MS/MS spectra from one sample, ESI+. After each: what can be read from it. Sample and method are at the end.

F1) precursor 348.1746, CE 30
69.070 6 C5H9+
84.044 11 C4H6NO+
86.097 100 C5H12N+
87.099 7
102.056 11 C4H8NO2+
106.049 16 C3H8NO3+
217.081 4 C8H13N2O5+
Tentatively Ile-Glu-Ser, CCC(C)C(N)C(=O)NC(CCC(=O)O)C(=O)NC(CO)C(=O)O or a related isomer (C14H25N3O7, [M+H]+). Likely class: Polypeptides. Retention time: 142 s.
Candidates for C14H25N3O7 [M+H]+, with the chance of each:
  Ile-Glu-Ser, CCC(C)C(N)C(=O)NC(CCC(=O)O)C(=O)NC(CO)C(=O)O, p=54%
  Leu-Glu-Ser, CC(C)CC(N)C(=O)NC(CCC(=O)O)C(=O)NC(CO)C(=O)O, p=5%
  none of these, p=41%

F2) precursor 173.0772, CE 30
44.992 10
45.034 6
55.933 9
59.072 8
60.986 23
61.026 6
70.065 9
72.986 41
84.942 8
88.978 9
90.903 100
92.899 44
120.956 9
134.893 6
Best ion formula, uncertain: C6H14NaO4+. This ion alone may not settle the call. Some main peaks are unassigned, so the spectrum may be mixed. Retention time: 154 s.

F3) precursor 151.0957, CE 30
45.034 100 C2H5O+
46.036 4
56.965 4
67.936 5
68.980 9
69.982 5
84.938 5
Composition C6H15O4+; not identified further. A better scan would help confirm this. Retention time: 155 s.
Candidates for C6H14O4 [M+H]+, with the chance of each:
  Triethylene glycol, OCCOCCOCCO, p=13%
  2,4-dimethoxybutane-1,3-diol, COCC(O)C(CO)OC, p=6%
  none of these, p=81%

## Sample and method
MS platform: Agilent 6530 QTOF
Run details: run type: pooled QC; method: metabolomics, positive mode, reversed phase C18, Agilent 6530 QTOF; material: Blood (serum); chromatography: Reversed phase; Agilent ZORBAX Eclipse Plus C18 (50 x 2.1mm,1.8um)
Dataset: A multi-omic census reveals obesity-associated microRNA miR-let-7 as novel instigator of adipose mitochondrial dysfunction and of intergenerational metabolic decline.
